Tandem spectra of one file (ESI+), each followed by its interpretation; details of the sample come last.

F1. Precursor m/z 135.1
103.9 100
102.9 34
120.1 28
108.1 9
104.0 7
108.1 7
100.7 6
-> Ion formula probably C6H15O3+. This scan alone may not settle the call. RT = 539 s

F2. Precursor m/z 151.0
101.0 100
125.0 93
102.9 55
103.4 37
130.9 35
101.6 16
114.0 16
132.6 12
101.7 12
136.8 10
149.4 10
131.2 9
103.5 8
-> Reads as inorganic or metal-containing ion. This scan alone may not settle the call. RT = 442 s

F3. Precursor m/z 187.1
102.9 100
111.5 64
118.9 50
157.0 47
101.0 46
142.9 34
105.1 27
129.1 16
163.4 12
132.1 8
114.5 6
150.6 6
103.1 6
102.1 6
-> Reads as inorganic or metal-containing ion. This scan alone may not settle the call. RT = 626 s

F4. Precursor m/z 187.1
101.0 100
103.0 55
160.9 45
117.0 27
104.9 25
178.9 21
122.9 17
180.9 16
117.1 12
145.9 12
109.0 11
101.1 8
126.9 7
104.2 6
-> Reads as inorganic or metal-containing ion. This scan alone may not settle the call. RT = 639 s

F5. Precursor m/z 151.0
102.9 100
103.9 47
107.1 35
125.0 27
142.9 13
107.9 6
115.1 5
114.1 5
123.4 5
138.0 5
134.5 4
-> Reads as inorganic or metal-containing ion. This scan alone may not settle the call. RT = 487 s

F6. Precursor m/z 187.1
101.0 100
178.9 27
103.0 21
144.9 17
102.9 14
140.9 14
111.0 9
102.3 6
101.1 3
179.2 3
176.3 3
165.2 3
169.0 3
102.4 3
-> Reads as inorganic or metal-containing ion. This scan alone may not settle the call. RT = 538 s

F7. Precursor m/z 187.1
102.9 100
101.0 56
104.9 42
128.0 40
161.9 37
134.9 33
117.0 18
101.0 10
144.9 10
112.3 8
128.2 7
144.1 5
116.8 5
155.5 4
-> Reads as inorganic or metal-containing ion. This scan alone may not settle the call. RT = 487 s

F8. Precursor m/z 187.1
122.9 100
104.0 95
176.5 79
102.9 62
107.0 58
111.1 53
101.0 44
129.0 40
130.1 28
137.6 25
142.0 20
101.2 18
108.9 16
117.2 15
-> Reads as inorganic or metal-containing ion. This scan alone may not settle the call. RT = 445 s

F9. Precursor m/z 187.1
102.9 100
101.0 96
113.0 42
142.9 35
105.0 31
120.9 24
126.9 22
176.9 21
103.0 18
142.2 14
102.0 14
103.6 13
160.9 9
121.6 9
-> Reads as inorganic or metal-containing ion. This scan alone may not settle the call. RT = 622 s

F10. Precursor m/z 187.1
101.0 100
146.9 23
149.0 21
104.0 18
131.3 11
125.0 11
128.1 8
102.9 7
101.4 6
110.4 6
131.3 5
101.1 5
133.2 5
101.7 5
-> Reads as inorganic or metal-containing ion. This scan alone may not settle the call. RT = 501 s

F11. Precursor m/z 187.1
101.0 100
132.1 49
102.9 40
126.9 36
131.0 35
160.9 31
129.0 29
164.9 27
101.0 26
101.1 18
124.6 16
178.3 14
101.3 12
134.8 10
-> Reads as inorganic or metal-containing ion. This scan alone may not settle the call. RT = 616 s

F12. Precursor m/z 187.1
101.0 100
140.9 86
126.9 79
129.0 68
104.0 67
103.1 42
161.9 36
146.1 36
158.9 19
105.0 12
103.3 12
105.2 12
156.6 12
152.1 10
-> Reads as inorganic or metal-containing ion. This scan alone may not settle the call. RT = 491 s

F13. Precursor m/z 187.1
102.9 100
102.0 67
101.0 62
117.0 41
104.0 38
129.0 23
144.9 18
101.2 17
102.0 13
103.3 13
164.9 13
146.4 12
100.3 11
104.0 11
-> Reads as inorganic or metal-containing ion. This scan alone may not settle the call. RT = 497 s

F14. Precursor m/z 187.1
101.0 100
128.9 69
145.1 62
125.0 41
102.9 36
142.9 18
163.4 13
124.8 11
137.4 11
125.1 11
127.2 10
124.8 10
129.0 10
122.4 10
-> Reads as inorganic or metal-containing ion. This scan alone may not settle the call. RT = 542 s

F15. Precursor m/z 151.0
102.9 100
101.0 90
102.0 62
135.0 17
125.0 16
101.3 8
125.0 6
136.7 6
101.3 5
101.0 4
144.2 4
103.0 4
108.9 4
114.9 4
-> Reads as inorganic or metal-containing ion. This scan alone may not settle the call. RT = 477 s

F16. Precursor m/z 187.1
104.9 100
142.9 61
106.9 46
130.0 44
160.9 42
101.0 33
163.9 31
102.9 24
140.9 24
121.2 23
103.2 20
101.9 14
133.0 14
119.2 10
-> Reads as inorganic or metal-containing ion. This scan alone may not settle the call. RT = 439 s

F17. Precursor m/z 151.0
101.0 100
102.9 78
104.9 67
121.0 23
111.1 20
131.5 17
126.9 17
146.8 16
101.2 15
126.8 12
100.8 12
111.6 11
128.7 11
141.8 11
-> Reads as inorganic or metal-containing ion. This scan alone may not settle the call. RT = 543 s

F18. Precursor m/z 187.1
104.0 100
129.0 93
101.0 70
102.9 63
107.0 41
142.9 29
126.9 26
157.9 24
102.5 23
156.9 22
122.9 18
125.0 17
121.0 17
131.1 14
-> Reads as inorganic or metal-containing ion. This scan alone may not settle the call. RT = 534 s

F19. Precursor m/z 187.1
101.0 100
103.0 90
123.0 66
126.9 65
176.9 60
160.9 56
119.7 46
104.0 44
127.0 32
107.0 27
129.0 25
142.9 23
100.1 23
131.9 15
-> Reads as inorganic or metal-containing ion. This scan alone may not settle the call. RT = 598 s

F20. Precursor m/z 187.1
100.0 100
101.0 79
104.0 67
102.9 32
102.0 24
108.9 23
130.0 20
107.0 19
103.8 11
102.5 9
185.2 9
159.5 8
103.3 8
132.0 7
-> Reads as inorganic or metal-containing ion. This scan alone may not settle the call. RT = 588 s

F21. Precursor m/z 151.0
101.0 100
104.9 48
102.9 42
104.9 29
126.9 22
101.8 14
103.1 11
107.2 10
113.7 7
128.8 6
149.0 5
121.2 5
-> Reads as inorganic or metal-containing ion. This scan alone may not settle the call. RT = 459 s

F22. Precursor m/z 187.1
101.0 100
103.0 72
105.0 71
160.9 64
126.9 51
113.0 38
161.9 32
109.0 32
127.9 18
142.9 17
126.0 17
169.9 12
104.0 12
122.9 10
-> Reads as inorganic or metal-containing ion. This scan alone may not settle the call. RT = 507 s

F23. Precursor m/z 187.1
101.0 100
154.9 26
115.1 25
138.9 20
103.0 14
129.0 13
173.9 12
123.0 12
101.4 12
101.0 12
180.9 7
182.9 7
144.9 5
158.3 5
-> Reads as inorganic or metal-containing ion. This scan alone may not settle the call. RT = 548 s

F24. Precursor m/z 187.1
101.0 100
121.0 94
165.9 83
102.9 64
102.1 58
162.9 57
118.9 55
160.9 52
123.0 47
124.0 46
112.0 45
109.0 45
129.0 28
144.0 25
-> Reads as inorganic or metal-containing ion. This scan alone may not settle the call. RT = 528 s

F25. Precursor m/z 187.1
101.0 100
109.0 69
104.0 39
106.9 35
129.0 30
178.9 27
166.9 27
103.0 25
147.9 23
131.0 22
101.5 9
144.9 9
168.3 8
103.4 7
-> Reads as inorganic or metal-containing ion. This scan alone may not settle the call. RT = 632 s

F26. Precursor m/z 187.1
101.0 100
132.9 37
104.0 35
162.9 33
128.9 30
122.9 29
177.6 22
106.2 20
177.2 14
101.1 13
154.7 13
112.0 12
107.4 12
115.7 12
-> Reads as inorganic or metal-containing ion. This scan alone may not settle the call. RT = 592 s

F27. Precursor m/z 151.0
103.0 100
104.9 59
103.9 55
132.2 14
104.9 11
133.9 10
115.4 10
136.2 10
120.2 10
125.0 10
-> Reads as inorganic or metal-containing ion. This scan alone may not settle the call. RT = 468 s

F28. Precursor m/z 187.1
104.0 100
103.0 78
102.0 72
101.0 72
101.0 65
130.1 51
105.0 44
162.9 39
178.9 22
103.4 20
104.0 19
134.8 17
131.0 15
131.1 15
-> Reads as inorganic or metal-containing ion. This scan alone may not settle the call. RT = 608 s

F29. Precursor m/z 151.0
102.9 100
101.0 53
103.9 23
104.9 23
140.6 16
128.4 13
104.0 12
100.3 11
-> Reads as inorganic or metal-containing ion. This scan alone may not settle the call. RT = 448 s

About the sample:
Acquired on: 6530 QTOF/MS
Run type: blank
Data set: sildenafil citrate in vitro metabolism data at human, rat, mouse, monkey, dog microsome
Keywords: sildenafil, liver microsome, metabolite, metabolism
